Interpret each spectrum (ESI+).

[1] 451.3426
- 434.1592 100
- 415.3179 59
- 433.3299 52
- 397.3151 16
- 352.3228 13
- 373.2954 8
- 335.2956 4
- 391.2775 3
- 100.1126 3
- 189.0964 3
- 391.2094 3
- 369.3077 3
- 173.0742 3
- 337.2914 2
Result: Ion formula probably C27H47O5+. Elutes at 121 s.

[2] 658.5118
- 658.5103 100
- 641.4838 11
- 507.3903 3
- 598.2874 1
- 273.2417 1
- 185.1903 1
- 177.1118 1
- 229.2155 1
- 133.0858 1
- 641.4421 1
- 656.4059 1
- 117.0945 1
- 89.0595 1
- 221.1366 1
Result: Mass differences fit NH3 to 641.4838. By mass alone: 89.0595 C4H9O2+. Elutes at 94 s.

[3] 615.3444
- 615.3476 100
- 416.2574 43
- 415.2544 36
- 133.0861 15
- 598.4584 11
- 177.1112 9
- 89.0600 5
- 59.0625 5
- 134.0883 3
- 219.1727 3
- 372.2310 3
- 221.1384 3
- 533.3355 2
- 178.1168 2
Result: By mass alone: 133.0861 C6H13O3+, 89.0600 C4H9O2+. Often a marker: 133.0861 (polyethylene glycol unit); isomers are possible. Elutes at 107 s.

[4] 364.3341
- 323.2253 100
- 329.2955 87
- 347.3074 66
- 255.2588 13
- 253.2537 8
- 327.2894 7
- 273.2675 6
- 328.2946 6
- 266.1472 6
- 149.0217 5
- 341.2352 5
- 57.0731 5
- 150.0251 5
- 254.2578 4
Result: Ion formula probably C20H47NO2P+. This ion alone may not settle the call. Elutes at 193 s.
Peak assignments: m/z 347.3074 C20H44O2P+ loss of NH3

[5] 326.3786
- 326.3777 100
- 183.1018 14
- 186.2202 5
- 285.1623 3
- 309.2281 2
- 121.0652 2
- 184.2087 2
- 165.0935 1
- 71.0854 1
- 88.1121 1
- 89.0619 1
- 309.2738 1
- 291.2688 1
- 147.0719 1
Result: Ion formula probably C22H48N+. Elutes at 98 s.

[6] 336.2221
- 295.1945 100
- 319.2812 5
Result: Formula candidates: C16H34NO4S+ (69% of fragment height). Elutes at 139 s.

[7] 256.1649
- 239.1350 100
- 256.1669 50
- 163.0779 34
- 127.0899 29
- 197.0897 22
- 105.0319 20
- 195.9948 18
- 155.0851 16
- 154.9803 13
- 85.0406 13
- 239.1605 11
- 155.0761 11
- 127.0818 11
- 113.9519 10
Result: By mass alone: 85.0406 C3H5N2O+. Elutes at 185 s.

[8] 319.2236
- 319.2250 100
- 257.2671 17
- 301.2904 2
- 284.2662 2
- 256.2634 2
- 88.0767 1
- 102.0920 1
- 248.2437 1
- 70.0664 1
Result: Composition C18H32NaO3+; not identified further. This ion alone may not settle the call. Elutes at 56 s.

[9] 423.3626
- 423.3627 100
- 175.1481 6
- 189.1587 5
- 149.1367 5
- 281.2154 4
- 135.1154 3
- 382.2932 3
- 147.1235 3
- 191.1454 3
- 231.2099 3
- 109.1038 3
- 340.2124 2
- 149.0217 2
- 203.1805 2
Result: Composition C30H47O+; not identified further. Elutes at 136 s.

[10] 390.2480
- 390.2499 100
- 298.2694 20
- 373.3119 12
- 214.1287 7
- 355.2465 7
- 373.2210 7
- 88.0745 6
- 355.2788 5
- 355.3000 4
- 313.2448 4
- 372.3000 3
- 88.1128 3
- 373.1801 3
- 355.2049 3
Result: Mass differences fit NH3 to 373.2210. By mass alone: 88.1128 C5H14N+. Elutes at 68 s.

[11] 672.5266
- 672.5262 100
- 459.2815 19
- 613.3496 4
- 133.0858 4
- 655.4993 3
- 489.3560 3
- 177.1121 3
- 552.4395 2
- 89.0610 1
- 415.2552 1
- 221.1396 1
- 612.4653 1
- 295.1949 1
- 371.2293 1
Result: Ion C34H74NO11+, likely [M+NH4]+ of C34H70O11; structure open. Class: Organooxygen compounds. Elutes at 138 s.
Peak assignments: m/z 133.0858 C6H13O3+ | m/z 177.1121 C8H17O4+ | m/z 221.1396 C10H21O5+ | m/z 415.2552 C18H39O10+ | m/z 459.2815 C20H43O11+ | m/z 612.4653 C31H66NO10+ loss of C3H8O | m/z 655.4993 C34H71O11+ loss of NH3 | m/z 672.5262 C34H74NO11+ (precursor)
Structure candidates for C34H70O11 [M+NH4]+, most likely first: CCCCCCCCCCCCCCOCCOCCOCCOCCOCCOCCOCCOCCOCCOCCO, p=0.35 | CCCCCCCCCCCCC(C)OCCOCCOCCOCCOCCOCCOCCOCCOCCOCCO (in silico), p=0.05 | something else, p=0.60

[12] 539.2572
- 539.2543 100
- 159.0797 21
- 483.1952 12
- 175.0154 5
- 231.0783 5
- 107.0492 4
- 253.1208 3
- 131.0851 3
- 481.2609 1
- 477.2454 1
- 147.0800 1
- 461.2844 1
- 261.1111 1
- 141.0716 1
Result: Mass differences fit C4H8 to 483.1952. By mass alone: 131.0851 C10H11+. Elutes at 176 s.

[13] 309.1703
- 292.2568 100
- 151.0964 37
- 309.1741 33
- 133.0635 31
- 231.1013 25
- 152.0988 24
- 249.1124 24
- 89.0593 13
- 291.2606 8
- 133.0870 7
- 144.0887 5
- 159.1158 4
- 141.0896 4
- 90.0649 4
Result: Ion formula probably C17H25O5+. The call may need more than this one scan. Elutes at 77 s.

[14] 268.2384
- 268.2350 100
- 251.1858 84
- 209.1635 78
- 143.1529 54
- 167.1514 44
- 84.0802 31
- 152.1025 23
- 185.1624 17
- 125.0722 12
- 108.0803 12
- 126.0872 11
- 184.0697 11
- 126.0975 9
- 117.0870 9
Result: Mass differences fit C3H9N to 209.1635. By mass alone: 108.0803 C7H10N+, 84.0802 C5H10N+. Often a marker: 84.0802 (lysine or pipecolate immonium); isomers are possible. Elutes at 100 s.

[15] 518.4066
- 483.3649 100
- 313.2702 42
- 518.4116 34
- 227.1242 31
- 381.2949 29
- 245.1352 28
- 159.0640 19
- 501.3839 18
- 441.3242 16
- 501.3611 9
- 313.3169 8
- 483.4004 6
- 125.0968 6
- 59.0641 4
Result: Ion formula probably C26H57NNaO7+. This ion alone may not settle the call. Elutes at 150 s.
Peak assignments: m/z 125.0968 C8H13O+ | m/z 245.1352 C10H22NaO5+

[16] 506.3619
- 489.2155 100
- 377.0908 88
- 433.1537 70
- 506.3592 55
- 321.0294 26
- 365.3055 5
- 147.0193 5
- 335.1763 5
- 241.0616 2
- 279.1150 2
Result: Ion formula probably C26H53NO6P+. Some main peaks are unassigned, so the spectrum may be mixed. Elutes at 122 s.

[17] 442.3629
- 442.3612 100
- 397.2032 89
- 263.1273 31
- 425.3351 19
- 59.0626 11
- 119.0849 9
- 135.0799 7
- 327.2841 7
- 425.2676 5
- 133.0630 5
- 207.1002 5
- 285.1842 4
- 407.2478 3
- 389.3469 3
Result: Mass differences fit NH3 to 425.3351. By mass alone: 119.0849 C9H11+. Elutes at 70 s.

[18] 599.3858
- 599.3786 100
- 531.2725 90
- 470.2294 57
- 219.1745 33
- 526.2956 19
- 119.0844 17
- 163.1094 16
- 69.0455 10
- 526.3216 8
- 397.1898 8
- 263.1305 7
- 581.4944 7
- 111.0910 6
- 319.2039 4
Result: By mass alone: 111.0910 C6H11N2+, 69.0455 C3H5N2+. Elutes at 122 s.

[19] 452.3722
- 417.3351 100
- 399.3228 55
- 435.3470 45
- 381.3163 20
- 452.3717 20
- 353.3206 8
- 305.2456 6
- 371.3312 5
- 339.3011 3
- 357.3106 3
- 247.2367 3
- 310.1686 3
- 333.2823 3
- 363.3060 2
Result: Ion C27H50NO4+, likely [M+NH4]+ of C27H46O4; structure open. Elutes at 131 s.
Peak assignments: m/z 305.2456 C20H33O2+ | m/z 353.3206 C26H41+ loss of CH9NO4 | m/z 371.3312 C26H43O+ loss of CH7NO3 | m/z 381.3163 C27H41O+ loss of H9NO3 | m/z 399.3228 C27H43O2+ loss of 2 H2O + NH3 | m/z 417.3351 C27H45O3+ loss of H2O + NH3 | m/z 435.3470 C27H47O4+ loss of NH3 | m/z 452.3717 C27H50NO4+ (precursor)
Structure candidates for C27H46O4 [M+NH4]+, most likely first: CC(C)CCCC(C)C1CCC2C(CC(=O)O)C(C3(C)CCC(O)CC3=O)CCC12C, p=0.20 | CC(C)CCCC(C)C1CCC2C3OC(=O)CC4C(O)C(O)CCC4(C)C3CCC12C, p=0.15 | CC(C)CCCC(C)C1CCC2C3CC(=O)OC(C)(CCCCC(=O)O)C3CCC12C, p=0.08 | CC(C)CCCC(C)C1CCC2C3CC(=O)C4(O)CC(O)C(O)CC4(C)C3CCC12C, p=0.04 | something else, p=0.53

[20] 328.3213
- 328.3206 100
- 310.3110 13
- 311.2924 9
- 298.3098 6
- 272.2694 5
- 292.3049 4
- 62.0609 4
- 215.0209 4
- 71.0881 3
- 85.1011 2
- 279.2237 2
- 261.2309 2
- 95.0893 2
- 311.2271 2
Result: Tentatively NAE 18:0, CCCCCCCCCCCCCCCCCC(=O)NCCO or a related isomer (C20H41NO2, [M+H]+). Class: Organonitrogen compounds. Elutes at 195 s.
Peak assignments: m/z 62.0609 C2H8NO+ | m/z 85.1011 C6H13+ | m/z 298.3098 C19H40NO+ loss of CH2O | m/z 310.3110 C20H40NO+ loss of H2O | m/z 311.2924 C20H39O2+ loss of NH3 | m/z 328.3206 C20H42NO2+ (precursor)
Structure candidates for C20H41NO2 [M+H]+, most likely first: NAE 18:0, CCCCCCCCCCCCCCCCCC(=O)NCCO, p=0.56 | something else, p=0.44

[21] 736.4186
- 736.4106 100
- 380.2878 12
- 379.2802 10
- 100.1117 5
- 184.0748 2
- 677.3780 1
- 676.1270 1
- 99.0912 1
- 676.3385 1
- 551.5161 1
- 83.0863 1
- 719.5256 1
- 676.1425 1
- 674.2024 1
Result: By mass alone: 100.1117 C6H14N+, 99.0912 C5H11N2+, 83.0863 C6H11+. Elutes at 166 s.

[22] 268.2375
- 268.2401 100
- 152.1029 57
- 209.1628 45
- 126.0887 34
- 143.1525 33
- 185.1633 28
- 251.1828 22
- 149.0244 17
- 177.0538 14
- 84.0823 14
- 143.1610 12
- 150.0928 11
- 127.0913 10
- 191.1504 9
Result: Mass differences fit C3H9N to 209.1628. Elutes at 185 s.

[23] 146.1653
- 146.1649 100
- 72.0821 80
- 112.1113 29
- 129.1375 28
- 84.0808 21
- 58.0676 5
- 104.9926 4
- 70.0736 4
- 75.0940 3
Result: Ion formula probably C7H20N3+. The call may need more than this one scan. Elutes at 187 s.

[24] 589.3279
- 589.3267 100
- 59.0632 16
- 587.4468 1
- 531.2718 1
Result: Ion formula probably C35H45N2O6+. This ion alone may not settle the call. Elutes at 134 s.

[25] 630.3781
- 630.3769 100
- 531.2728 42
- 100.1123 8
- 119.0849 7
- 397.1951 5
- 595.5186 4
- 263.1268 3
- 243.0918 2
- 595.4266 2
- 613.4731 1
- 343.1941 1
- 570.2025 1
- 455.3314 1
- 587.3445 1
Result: By mass alone: 119.0849 C9H11+, 100.1123 C6H14N+. Elutes at 171 s.

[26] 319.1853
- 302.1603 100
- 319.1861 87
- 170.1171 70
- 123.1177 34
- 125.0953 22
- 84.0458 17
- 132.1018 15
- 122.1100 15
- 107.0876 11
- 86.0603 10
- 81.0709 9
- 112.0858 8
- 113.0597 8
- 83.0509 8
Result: Formula candidates: C14H27N2O6+ (58% of fragment height). Top candidate: [M+H]+ of C14H26N2O6. If C14H27N2O6+: peaks explained: 302.1603 C14H24NO6+, 170.1171 C9H16NO2+, 132.1018 C6H14NO2+, 125.0953 C8H13O+, 123.1177 C9H15+, 113.0597 C6H9O2+, 86.0603 C4H8NO+. Elutes at 36 s.

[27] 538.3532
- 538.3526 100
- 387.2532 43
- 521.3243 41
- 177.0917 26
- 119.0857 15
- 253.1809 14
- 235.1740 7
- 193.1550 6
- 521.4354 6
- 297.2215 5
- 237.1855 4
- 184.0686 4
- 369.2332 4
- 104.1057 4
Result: Mass differences fit NH3 to 521.3243. By mass alone: 119.0857 C9H11+. Elutes at 217 s.

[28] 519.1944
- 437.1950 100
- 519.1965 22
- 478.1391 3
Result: Ion formula probably C24H28N6NaO6+. This ion alone may not settle the call. Elutes at 38 s.
Peak assignments: m/z 437.1950 C22H25N6O4+ loss of C2H3NaO2 | m/z 519.1965 C24H28N6NaO6+ (precursor)

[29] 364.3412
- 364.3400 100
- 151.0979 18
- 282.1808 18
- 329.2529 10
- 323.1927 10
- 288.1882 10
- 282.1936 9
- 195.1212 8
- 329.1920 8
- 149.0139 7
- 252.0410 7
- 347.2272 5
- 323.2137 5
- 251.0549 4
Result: Not annotated. Elutes at 113 s.

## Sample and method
Sample origin: Homo sapiens
Strain: HuH-7 Lok
Medium: delipidated serum DMEM
Genotype: empty vector control
Material: cultured hepatoma cells
Treatment: oleic acid 200 uM
Method: positive mode QTOF lipidomics
Time: 24 h
Project: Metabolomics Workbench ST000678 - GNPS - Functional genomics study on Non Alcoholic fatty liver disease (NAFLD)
Keywords: Metabolomics Workbench, ST000678, MS analysis
MassIVE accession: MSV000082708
